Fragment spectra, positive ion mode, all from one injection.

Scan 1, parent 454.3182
strong (>30%): 149.097 [C10H13O+] 176.108 [C11H14NO+] 178.124 [C11H16NO+] 222.114 [C12H16NO3+] 250.109
medium (5-30%): 136.077 [C8H10NO+] 148.113 [C10H14N+] 151.113 [C10H15O+] 177.093 [C11H13O2+] 204.104 [C12H14NO2+] 206.083 [C11H12NO3+] 240.124 [C12H18NO4+] 248.094 [C13H14NO4+] 251.112
Assignment: Ion formula probably C25H44NO6+. This ion alone may not settle the call. Confidence 0.65. tR 5.9 min.

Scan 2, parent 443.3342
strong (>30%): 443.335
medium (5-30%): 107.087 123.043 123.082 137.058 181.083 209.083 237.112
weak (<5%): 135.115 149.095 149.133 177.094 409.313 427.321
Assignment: By mass alone: 149.133 C11H17+, 107.087 C8H11+. No formula scored well. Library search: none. tR 5.8 min.

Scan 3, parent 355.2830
strong (>30%): 355.285 [C21H39O4+ (precursor)]
medium (5-30%): 109.101 [C8H13+] 111.045 [C6H7O2+] 121.102 [C9H13+] 123.080 [C8H11O+] 135.119 [C10H15+] 137.097 [C9H13O+] 209.078 295.123
weak (<5%): 101.061 [C5H9O2+] 119.090 123.118 [C9H15+] 151.151 180.078
Assignment: Ion formula probably C21H39O4+. A better scan would help confirm this. Confidence 0.71. tR 5.6 min.

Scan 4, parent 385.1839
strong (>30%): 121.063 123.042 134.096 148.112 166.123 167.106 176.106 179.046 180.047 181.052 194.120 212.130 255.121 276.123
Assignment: No formula scored well. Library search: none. tR 5.8 min.

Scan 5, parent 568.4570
strong (>30%): 368.353 [C23H46NO2+]
medium (5-30%): 102.092 [C5H12NO+] 123.118 [C9H15+] 311.297 [C20H39O2+] 312.300 369.357 568.458 [C33H62NO6+ (precursor)]
weak (<5%): 328.322 370.360 394.367
Assignment: Ion C33H62NO6+, likely [M+H]+ of C33H61NO6; structure open. Confidence 0.85. tR 5.6 min.
Candidates for C33H61NO6 [M+H]+, with the chance of each: CCCCCCCCCCCCCCCCCC(=O)OCCN1C(C)(C)CC(OC(=O)CCC(=O)O)CC1(C)C (in silico), p=0.21; not listed, p=0.79

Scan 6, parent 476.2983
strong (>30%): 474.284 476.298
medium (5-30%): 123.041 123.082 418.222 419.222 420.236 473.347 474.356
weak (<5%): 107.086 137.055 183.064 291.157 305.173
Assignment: Ion formula probably C25H43NNaO6+. A better scan would help confirm this. tR 5.9 min.

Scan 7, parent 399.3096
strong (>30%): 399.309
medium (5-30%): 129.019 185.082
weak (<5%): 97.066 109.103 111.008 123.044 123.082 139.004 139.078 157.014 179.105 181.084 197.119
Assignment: By mass alone: 139.078 C8H11O2+, 123.082 C8H11O+, 109.103 C8H13+. No formula scored well. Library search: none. tR 5.7 min.

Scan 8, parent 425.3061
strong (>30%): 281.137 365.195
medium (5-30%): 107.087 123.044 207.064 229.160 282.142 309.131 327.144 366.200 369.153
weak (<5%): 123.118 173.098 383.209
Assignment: Ion formula probably C28H41O3+. A better scan would help confirm this. tR 5.7 min.

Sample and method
Listed for the study as a whole: Acremonium antarcticum, Acremonium blochii, Acremonium furcatum, Acremonium persicinum
Mass spectrometer: impact HD
Study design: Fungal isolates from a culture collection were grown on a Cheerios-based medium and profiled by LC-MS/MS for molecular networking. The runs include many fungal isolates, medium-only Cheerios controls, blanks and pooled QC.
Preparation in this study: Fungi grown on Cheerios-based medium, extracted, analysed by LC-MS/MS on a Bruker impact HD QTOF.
Method: LC-MS/MS, Bruker impact HD
Medium: Cheerios-based medium
Project: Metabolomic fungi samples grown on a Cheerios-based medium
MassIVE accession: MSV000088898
